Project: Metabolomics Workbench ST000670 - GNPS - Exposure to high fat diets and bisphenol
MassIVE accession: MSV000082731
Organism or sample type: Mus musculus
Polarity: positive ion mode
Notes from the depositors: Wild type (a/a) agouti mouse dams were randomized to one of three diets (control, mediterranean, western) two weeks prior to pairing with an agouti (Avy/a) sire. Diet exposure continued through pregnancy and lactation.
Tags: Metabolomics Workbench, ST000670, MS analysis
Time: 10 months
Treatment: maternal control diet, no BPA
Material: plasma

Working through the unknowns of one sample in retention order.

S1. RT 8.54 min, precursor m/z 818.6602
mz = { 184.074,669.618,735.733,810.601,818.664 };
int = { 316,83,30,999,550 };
Best ion formula, uncertain: C46H93NO8P+. Some main peaks are unassigned, so the spectrum may be mixed.

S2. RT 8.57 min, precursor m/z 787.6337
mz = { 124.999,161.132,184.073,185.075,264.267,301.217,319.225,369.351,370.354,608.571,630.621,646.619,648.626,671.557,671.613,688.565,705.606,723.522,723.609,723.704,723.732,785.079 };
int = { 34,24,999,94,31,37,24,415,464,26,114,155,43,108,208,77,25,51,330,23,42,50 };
Best ion formula, uncertain: C44H88N2O7P+. Likely class: Glycerophospholipids.
Fragment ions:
688.565: C39H79NO6P+ loss of C5H9NO
630.621: C42H80NO2+
184.073: C5H15NO4P+

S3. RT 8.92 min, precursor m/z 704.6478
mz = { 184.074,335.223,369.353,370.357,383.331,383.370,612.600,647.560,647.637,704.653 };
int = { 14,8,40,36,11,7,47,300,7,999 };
Best ion formula, uncertain: C43H87NNaO4+. Another ion of the same compound would help confirm this.

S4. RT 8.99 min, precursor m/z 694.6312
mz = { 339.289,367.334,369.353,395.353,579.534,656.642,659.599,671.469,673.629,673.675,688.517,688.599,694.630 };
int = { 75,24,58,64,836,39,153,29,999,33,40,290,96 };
Best ion formula, uncertain: C43H84NO5+. Some main peaks are unassigned, so the spectrum may be mixed.

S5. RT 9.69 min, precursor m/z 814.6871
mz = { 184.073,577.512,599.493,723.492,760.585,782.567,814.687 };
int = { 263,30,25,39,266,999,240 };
Best ion formula, uncertain: C51H92NO6+. This scan alone may not settle the call. Some main peaks are unassigned, so the spectrum may be mixed.

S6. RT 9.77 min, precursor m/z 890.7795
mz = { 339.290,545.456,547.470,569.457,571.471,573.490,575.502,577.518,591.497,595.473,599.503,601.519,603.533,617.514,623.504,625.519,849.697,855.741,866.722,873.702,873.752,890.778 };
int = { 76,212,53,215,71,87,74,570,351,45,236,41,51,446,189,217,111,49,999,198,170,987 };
Best ion formula, uncertain: C55H104NO7+.

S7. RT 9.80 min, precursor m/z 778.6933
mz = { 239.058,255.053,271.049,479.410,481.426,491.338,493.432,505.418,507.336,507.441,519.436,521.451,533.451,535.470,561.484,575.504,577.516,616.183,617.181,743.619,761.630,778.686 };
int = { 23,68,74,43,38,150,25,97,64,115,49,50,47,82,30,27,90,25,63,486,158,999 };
Ion formula C48H92NO6+; adduct and structure open. This scan alone may not settle the call.

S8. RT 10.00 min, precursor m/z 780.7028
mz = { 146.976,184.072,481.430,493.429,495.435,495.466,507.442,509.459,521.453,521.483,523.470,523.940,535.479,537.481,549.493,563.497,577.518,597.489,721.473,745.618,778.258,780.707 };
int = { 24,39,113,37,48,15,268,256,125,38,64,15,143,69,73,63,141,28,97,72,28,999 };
Likely formula C48H90O6 ([M+NH4]+, ion C48H94NO6+). This scan alone may not settle the call.
Fragment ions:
780.707: C48H94NO6+ precursor
577.518: C37H69O4+
523.470: C33H63O4+
521.453: C33H61O4+
509.459: C32H61O4+
507.442: C32H59O4+
493.429: C31H57O4+
